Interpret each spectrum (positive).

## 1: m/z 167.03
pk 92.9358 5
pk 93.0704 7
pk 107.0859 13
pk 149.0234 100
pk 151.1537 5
No confident match or formula. Elutes at 0.8 min.

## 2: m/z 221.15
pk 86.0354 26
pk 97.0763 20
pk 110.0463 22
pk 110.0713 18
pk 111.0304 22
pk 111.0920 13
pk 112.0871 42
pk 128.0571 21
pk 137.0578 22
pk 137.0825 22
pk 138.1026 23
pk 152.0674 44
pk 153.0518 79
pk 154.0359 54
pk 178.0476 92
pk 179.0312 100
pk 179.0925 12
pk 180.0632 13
Fragments with one fitting formula: 138.1026 C7H12N3+, 137.0825 C6H9N4+, 112.0871 C5H10N3+, 110.0713 C5H8N3+. Elutes at 0.8 min.

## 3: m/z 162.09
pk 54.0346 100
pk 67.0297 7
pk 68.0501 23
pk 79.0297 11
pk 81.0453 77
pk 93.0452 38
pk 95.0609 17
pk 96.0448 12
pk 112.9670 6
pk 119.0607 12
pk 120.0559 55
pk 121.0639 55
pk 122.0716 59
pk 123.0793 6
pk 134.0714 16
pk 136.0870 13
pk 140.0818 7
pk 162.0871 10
Fragments with one fitting formula: 134.0714 C7H8N3+, 122.0716 C6H8N3+, 120.0559 C6H6N3+, 119.0607 C7H7N2+, 96.0448 C5H6NO+, 95.0609 C5H7N2+, 93.0452 C5H5N2+. Elutes at 0.8 min.

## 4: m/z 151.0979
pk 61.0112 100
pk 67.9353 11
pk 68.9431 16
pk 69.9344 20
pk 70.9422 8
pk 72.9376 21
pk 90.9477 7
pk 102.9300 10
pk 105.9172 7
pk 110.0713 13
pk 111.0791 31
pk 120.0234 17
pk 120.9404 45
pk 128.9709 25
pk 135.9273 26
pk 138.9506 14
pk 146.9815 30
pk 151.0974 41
Fragments with one fitting formula: 110.0713 C5H8N3+. Elutes at 0.8 min.

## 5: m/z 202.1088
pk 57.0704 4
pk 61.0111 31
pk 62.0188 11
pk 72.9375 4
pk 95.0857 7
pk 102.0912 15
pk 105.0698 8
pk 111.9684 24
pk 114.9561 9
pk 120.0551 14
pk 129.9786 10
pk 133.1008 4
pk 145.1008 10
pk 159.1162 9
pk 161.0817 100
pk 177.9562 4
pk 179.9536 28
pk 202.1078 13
Fragments with one fitting formula: 102.0912 C5H12NO+, 95.0857 C7H11+. Elutes at 0.8 min.

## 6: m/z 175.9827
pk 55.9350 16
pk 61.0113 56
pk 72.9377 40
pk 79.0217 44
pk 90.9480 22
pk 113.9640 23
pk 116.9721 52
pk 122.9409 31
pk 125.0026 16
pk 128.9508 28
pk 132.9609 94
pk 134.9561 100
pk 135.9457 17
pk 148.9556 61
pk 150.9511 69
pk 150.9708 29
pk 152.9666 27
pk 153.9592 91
Reads as inorganic or metal-containing ion. Confidence 0.80. Elutes at 0.9 min.

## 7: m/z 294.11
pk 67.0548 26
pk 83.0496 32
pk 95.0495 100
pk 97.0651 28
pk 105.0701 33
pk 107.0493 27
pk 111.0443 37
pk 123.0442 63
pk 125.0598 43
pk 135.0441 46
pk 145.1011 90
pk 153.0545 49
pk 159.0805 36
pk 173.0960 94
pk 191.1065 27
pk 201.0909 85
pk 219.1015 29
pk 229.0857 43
Fragments with one fitting formula: 173.0960 C12H13O+, 159.0805 C11H11O+, 153.0545 C8H9O3+, 145.1011 C11H13+, 125.0598 C7H9O2+, 123.0442 C7H7O2+, 111.0443 C6H7O2+, 107.0493 C7H7O+, 105.0701 C8H9+, 97.0651 C6H9O+, 95.0495 C6H7O+, 83.0496 C5H7O+. Elutes at 0.9 min.

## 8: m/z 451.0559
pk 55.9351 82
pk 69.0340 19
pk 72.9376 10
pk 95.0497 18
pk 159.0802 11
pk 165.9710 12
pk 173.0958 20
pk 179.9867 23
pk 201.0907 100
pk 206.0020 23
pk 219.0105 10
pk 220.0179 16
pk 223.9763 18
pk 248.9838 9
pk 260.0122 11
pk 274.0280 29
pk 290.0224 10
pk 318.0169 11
Fragments with one fitting formula: 95.0497 C6H7O+, 69.0340 C4H5O+. Elutes at 0.9 min.

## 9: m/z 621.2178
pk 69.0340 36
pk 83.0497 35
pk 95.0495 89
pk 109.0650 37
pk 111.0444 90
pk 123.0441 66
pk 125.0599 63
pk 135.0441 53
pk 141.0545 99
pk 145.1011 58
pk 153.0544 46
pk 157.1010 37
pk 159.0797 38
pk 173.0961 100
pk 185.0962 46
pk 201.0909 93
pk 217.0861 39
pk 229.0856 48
Fragments with one fitting formula: 173.0961 C12H13O+, 157.1010 C12H13+, 153.0544 C8H9O3+, 145.1011 C11H13+, 141.0545 C7H9O3+, 125.0599 C7H9O2+, 123.0441 C7H7O2+, 111.0444 C6H7O2+, 109.0650 C7H9O+, 95.0495 C6H7O+, 83.0497 C5H7O+, 69.0340 C4H5O+. Elutes at 0.9 min.

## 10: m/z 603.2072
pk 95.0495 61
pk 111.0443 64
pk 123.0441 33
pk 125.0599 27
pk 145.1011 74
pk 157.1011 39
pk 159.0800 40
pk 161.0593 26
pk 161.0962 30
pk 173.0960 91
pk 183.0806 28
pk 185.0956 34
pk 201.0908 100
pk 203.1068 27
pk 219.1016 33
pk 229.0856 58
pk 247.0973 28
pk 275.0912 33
Fragments with one fitting formula: 173.0960 C12H13O+, 157.1011 C12H13+, 145.1011 C11H13+, 125.0599 C7H9O2+, 123.0441 C7H7O2+, 111.0443 C6H7O2+, 95.0495 C6H7O+. Elutes at 0.9 min.

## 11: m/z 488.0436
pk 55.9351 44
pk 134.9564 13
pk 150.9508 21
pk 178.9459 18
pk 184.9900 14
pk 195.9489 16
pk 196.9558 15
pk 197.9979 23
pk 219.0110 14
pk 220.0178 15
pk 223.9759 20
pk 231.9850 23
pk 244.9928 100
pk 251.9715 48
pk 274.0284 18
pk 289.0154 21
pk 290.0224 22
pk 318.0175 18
Reads as iron adduct ion (FeC18H24O10S+). Confidence 0.59. Elutes at 1.0 min.

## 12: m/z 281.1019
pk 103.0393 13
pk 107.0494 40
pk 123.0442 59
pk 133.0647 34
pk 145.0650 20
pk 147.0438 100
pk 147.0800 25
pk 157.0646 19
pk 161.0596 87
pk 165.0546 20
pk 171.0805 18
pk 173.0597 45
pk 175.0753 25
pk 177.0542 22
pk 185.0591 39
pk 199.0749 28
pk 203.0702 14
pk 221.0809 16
Fragments with one fitting formula: 133.0647 C9H9O+, 123.0442 C7H7O2+, 107.0494 C7H7O+, 103.0393 C4H7O3+. Elutes at 1.0 min.

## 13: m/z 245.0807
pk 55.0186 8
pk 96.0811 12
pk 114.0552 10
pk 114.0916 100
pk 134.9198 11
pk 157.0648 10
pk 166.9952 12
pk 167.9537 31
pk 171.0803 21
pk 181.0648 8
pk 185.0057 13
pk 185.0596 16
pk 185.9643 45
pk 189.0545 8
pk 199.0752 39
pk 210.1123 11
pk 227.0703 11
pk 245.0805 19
Fragments with one fitting formula: 171.0803 C12H11O+, 114.0916 C6H12NO+, 114.0552 C5H8NO2+, 96.0811 C6H10N+. Elutes at 1.0 min.

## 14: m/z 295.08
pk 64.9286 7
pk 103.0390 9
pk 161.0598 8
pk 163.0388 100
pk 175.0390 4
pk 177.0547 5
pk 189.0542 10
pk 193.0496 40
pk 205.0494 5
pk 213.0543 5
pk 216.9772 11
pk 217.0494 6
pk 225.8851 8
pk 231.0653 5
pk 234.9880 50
Fragments with one fitting formula: 103.0390 C4H7O3+. Elutes at 1.0 min.

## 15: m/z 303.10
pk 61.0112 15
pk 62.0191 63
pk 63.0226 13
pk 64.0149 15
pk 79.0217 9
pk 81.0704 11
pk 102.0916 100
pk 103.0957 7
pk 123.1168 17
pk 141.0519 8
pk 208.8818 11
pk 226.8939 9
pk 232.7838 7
Fragments with one fitting formula: 123.1168 C9H15+, 102.0916 C5H12NO+, 81.0704 C6H9+. Elutes at 1.1 min.

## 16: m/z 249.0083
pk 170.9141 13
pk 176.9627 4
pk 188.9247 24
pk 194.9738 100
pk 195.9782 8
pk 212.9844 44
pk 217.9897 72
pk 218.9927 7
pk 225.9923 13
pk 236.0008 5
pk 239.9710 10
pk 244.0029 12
Reads as inorganic or metal-containing ion. Confidence 0.80. Elutes at 1.1 min.

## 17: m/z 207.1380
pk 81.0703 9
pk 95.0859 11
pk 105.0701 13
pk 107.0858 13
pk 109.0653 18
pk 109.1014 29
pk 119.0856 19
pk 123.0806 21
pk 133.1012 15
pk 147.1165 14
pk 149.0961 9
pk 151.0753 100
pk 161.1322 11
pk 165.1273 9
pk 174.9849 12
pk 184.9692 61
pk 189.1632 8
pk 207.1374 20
Fragments with one fitting formula: 165.1273 C11H17O+, 149.0961 C10H13O+, 133.1012 C10H13+, 123.0806 C8H11O+, 119.0856 C9H11+, 109.1014 C8H13+, 109.0653 C7H9O+, 107.0858 C8H11+, 105.0701 C8H9+, 95.0859 C7H11+, 81.0703 C6H9+. Elutes at 1.1 min.

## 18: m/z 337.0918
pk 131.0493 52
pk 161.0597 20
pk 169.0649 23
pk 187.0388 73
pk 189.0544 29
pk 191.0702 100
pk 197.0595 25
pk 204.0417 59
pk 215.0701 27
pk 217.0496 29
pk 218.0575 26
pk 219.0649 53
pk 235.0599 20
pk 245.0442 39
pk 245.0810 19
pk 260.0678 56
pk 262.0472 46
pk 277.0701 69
No annotation. Elutes at 1.2 min.

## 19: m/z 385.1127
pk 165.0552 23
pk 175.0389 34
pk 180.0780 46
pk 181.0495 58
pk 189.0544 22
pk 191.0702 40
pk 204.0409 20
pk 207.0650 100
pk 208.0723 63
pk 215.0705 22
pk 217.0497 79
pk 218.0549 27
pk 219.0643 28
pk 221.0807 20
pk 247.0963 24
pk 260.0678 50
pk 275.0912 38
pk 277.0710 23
Unassigned. Elutes at 1.2 min.

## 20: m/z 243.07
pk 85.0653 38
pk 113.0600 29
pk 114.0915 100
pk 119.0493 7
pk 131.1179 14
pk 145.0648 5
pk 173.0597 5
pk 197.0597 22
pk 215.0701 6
Fragments with one fitting formula: 113.0600 C6H9O2+, 85.0653 C5H9O+. Elutes at 1.2 min.

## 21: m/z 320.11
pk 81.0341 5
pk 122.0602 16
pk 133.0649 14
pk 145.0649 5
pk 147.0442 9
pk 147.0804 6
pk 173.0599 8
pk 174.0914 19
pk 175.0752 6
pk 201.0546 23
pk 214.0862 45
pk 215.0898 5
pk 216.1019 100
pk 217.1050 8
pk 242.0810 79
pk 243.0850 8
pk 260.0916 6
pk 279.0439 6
Fragments with one fitting formula: 174.0914 C11H12NO+, 147.0804 C10H11O+, 122.0602 C7H8NO+. Elutes at 1.2 min.

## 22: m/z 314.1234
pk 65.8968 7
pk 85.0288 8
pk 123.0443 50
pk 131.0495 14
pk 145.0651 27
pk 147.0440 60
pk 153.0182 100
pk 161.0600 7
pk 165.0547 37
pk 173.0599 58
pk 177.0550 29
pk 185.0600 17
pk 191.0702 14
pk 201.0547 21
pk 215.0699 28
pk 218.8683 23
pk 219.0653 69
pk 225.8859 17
Fragments with one fitting formula: 123.0443 C7H7O2+, 85.0288 C4H5O2+. Elutes at 1.3 min.

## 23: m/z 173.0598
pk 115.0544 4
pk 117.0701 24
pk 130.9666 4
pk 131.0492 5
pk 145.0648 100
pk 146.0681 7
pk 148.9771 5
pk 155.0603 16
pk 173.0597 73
Fragments with one fitting formula: 145.0648 C10H9O+, 117.0701 C9H9+. Elutes at 1.3 min.

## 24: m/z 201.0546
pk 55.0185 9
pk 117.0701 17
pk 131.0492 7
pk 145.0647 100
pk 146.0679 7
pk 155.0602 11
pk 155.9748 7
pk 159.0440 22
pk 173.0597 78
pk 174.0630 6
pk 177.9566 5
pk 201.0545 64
Fragments with one fitting formula: 145.0647 C10H9O+. Elutes at 1.3 min.

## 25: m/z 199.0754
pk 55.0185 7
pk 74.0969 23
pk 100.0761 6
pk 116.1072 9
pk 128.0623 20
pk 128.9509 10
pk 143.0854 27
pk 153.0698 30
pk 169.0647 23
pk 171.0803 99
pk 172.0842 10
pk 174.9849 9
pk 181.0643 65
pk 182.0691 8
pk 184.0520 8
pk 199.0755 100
Fragments with one fitting formula: 171.0803 C12H11O+, 143.0854 C11H11+, 74.0969 C4H12N+. Elutes at 1.3 min.

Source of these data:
Source: Euphorbiaceae
Mass spectrometer: Q-Exactive Plus
Preparation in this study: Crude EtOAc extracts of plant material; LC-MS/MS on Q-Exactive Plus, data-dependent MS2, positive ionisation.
Method: Q-Exactive Plus, ddMS2, positive mode
Material: plant crude extract
Extract: ethyl acetate
Setting: New Caledonia
Title: New Caledonian Euphorbiaceae part2
MassIVE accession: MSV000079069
